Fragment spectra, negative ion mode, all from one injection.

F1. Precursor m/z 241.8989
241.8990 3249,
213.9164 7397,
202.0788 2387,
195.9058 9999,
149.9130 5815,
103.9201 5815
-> Likely inorganic or metal-containing ion. Confidence 0.80.

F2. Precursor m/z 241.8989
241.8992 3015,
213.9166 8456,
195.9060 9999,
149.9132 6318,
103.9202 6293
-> Likely inorganic or metal-containing ion. Confidence 0.80.

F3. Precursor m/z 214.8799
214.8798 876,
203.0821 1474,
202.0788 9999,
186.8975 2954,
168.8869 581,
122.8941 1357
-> Likely inorganic or metal-containing ion. This scan alone may not settle the call. Confidence 0.78.

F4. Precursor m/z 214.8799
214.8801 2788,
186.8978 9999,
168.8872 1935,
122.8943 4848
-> Likely inorganic or metal-containing ion. Confidence 0.80.

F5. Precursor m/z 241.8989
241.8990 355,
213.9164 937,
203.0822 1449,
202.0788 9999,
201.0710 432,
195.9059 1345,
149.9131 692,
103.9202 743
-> Likely iron adduct ion: FeN3O9-. Confidence 0.54.

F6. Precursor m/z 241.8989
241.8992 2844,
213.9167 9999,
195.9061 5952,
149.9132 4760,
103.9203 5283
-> Likely inorganic or metal-containing ion. Confidence 0.80.

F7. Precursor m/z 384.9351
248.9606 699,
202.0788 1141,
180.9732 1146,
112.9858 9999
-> Likely salt cluster ion: C6O6F9Na2-. Confidence 0.96.

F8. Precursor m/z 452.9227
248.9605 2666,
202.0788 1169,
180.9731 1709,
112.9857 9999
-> Likely inorganic or metal-containing ion. Confidence 0.80.

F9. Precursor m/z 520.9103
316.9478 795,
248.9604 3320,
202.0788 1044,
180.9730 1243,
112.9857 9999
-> Likely inorganic or metal-containing ion. Confidence 0.80.

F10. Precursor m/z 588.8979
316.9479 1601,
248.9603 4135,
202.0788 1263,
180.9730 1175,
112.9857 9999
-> Likely inorganic or metal-containing ion. Confidence 0.80.

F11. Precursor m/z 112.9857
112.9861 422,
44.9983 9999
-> Best ion formula, uncertain: C2F3O2-. Much of the strong signal is not assigned to this ion.

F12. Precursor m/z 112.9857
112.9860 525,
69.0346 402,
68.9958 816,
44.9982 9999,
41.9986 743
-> Best ion formula, uncertain: C2F3O2-. Much of the strong signal is not assigned to this ion.

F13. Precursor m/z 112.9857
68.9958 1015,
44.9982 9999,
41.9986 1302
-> Best ion formula, uncertain: C2F3O2-. Much of the strong signal is not assigned to this ion.

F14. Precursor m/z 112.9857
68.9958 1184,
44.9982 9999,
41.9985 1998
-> Best ion formula, uncertain: C2F3O2-. Much of the strong signal is not assigned to this ion.

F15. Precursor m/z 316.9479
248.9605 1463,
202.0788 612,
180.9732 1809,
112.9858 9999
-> Likely inorganic or metal-containing ion. Confidence 0.80.
